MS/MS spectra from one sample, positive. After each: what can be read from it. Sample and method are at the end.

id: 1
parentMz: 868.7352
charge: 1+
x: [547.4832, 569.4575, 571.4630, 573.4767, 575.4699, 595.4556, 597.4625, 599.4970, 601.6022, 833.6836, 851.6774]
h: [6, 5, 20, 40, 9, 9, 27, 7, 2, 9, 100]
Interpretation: Ion formula probably C55H98NO6+. Some main peaks are unassigned, so the spectrum may be mixed. Eluted at 1575 s.

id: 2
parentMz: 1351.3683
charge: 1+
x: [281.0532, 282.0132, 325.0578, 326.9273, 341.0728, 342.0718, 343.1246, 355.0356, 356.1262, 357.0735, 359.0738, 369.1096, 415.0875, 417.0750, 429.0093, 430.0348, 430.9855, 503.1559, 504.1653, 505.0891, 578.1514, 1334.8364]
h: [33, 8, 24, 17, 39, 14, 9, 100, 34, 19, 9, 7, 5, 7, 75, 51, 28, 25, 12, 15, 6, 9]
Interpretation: Reads as siloxane background ion. This scan alone may not settle the call. Eluted at 1582 s.

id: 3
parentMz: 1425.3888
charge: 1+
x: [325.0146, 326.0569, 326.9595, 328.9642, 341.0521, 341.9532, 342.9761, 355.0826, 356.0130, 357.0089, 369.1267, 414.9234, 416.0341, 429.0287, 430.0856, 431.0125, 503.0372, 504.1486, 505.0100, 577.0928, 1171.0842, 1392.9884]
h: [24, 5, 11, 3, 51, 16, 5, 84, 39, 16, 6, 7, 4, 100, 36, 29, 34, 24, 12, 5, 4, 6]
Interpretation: Reads as siloxane background ion. This scan alone may not settle the call. Eluted at 1585 s.

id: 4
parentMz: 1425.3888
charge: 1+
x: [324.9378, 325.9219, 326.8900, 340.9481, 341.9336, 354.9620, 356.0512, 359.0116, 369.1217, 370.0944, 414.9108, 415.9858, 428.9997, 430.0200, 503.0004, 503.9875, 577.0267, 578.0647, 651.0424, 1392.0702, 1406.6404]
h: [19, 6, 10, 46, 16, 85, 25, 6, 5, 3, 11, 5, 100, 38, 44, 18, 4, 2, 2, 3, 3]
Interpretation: Reads as siloxane background ion. This scan alone may not settle the call. Eluted at 1586 s.

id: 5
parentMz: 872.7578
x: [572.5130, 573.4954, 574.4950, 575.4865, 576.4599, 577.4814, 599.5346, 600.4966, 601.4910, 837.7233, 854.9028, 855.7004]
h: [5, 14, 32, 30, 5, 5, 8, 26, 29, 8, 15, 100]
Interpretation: Composition C55H100NO6+; not identified further. The selected precursor is its M+2 isotope peak. Eluted at 1593 s.

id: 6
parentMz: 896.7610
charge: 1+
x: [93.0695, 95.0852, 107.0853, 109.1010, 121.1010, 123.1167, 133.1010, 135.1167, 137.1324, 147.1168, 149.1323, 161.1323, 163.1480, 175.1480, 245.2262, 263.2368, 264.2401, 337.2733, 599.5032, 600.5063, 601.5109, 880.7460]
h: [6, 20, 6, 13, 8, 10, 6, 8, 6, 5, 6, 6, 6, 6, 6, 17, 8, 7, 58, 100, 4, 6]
label: ["C7H9+", "C7H11+", "C8H11+", "C8H13+", "C9H13+", "C9H15+", "C10H13+", "C10H15+", "C10H17+", "C11H15+", "C11H17+", "C12H17+", "C12H19+", "C13H19+", "C18H29+", "C18H31O+", null, "C21H37O3+", "C39H67O4+", null, null, null]
Interpretation: Ion formula probably C57H102NO6+. Eluted at 1594 s.

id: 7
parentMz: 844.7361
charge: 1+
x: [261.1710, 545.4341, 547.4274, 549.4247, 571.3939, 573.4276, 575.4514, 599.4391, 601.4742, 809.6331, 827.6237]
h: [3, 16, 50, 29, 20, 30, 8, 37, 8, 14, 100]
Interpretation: Composition C53H98NO6+; not identified further. This scan alone may not settle the call. Some main peaks are unassigned, so the spectrum may be mixed. Eluted at 1596 s.

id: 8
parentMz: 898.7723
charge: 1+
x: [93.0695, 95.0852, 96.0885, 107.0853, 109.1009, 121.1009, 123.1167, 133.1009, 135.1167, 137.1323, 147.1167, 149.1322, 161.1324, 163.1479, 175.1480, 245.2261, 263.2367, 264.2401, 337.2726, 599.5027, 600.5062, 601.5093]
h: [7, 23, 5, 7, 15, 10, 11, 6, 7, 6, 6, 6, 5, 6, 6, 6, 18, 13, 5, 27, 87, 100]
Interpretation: Composition C57H102NO6+; not identified further. The selected precursor is its M+2 isotope peak. Eluted at 1596 s.

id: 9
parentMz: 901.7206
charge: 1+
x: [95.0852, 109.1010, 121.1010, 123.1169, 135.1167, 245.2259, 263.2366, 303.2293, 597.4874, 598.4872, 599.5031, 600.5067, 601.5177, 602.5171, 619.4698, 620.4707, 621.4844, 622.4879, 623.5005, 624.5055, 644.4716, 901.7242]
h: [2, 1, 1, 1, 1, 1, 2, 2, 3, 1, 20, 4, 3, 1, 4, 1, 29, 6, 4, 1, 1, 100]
label: ["C7H11+", null, null, null, null, null, "C18H31O+", "C18H32NaO2+", null, null, null, null, null, null, null, null, null, null, null, null, null, "C57H98NaO6+ precursor"]
Interpretation: Ion formula probably C57H98NaO6+. Eluted at 1598 s.

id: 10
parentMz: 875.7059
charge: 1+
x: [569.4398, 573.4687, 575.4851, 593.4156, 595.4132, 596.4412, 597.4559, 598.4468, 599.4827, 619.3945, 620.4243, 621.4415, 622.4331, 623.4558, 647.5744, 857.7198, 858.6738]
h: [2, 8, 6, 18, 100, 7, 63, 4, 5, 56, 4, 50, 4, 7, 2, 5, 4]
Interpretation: Composition C55H96NaO6+; not identified further. This scan alone may not settle the call. Eluted at 1598 s.

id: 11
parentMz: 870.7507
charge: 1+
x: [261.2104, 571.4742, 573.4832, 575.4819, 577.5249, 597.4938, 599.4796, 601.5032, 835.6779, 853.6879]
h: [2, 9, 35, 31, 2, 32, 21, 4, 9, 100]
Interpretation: Ion formula probably C55H100NO6+. Some main peaks are unassigned, so the spectrum may be mixed. Eluted at 1600 s.

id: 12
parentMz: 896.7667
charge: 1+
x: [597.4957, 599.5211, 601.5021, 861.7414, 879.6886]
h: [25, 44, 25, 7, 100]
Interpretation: Ion formula probably C57H102NO6+. Some main peaks are unassigned, so the spectrum may be mixed. Eluted at 1602 s.

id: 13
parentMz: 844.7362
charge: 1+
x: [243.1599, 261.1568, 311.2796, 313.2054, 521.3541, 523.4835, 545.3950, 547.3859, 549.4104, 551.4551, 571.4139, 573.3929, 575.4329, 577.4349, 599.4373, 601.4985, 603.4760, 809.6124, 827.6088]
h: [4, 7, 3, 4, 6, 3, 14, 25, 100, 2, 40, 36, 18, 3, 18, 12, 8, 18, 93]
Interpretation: Composition C53H98NO6+; not identified further. This scan alone may not settle the call. Some main peaks are unassigned, so the spectrum may be mixed. Eluted at 1605 s.

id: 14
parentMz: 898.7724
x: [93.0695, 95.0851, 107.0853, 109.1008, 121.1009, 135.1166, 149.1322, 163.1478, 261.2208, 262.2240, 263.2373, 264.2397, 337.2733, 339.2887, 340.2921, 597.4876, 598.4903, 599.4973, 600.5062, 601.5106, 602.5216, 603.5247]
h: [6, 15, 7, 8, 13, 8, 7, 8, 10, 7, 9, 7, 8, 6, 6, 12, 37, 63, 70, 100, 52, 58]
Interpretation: Composition C57H102NO6+; not identified further. The selected precursor is its M+2 isotope peak. Eluted at 1606 s.

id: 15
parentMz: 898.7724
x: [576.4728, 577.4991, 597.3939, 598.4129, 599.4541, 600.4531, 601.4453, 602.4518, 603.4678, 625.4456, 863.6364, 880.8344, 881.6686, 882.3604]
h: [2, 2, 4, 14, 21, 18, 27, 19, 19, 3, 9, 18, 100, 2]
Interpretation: Ion formula probably C57H102NO6+. The selected precursor is its M+2 isotope peak. Eluted at 1606 s.

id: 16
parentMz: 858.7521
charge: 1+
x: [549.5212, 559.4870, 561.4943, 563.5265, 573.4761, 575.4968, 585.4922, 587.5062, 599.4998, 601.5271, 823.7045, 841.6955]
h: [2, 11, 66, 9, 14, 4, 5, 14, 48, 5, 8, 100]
label: [null, null, null, null, "C36H63NO4+•", null, null, null, "C39H67O4+", null, null, null]
Interpretation: Composition C54H100NO6+; not identified further. Class: Glycerolipids. Eluted at 1608 s.

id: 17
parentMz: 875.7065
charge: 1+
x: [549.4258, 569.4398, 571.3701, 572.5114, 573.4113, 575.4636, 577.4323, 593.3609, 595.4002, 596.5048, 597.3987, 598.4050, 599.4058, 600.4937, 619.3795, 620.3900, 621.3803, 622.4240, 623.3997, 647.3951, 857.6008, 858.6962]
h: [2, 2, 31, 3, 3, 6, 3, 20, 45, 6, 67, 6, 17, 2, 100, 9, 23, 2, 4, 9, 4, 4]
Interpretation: Composition C55H96NaO6+; not identified further. This scan alone may not settle the call. Eluted at 1609 s.

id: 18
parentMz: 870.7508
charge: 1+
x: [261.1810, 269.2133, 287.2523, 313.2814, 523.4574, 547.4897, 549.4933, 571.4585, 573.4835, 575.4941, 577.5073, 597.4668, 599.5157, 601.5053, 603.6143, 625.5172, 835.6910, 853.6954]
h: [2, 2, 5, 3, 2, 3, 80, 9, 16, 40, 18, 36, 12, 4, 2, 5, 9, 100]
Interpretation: Composition C55H100NO6+; not identified further. Eluted at 1610 s.

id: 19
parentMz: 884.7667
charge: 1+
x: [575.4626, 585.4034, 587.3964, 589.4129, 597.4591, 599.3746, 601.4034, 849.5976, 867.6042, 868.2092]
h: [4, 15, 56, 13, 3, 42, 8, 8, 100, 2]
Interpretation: Ion formula probably C56H102NO6+. This scan alone may not settle the call. Some main peaks are unassigned, so the spectrum may be mixed. Eluted at 1610 s.

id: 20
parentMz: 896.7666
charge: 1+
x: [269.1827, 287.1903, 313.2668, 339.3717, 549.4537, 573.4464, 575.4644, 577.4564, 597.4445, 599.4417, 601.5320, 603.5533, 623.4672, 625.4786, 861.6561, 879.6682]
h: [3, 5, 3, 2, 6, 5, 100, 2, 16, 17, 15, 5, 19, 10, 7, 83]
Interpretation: Composition C57H102NO6+; not identified further. This scan alone may not settle the call. Eluted at 1612 s.

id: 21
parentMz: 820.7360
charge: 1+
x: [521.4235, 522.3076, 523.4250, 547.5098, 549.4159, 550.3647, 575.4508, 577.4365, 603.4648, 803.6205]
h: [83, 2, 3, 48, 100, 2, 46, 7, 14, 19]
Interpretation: Ion formula probably C51H98NO6+. Some main peaks are unassigned, so the spectrum may be mixed. Eluted at 1613 s.

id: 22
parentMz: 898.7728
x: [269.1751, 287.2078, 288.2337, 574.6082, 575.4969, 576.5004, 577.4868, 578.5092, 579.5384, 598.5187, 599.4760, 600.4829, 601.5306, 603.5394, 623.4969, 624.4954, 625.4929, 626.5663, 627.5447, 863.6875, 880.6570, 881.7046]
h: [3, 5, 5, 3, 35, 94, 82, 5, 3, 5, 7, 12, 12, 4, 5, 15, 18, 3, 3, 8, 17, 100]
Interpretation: Ion formula probably C57H102NO6+. The selected precursor is its M+2 isotope peak. Eluted at 1615 s.

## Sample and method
MS platform: LTQ Velos ETD
Sample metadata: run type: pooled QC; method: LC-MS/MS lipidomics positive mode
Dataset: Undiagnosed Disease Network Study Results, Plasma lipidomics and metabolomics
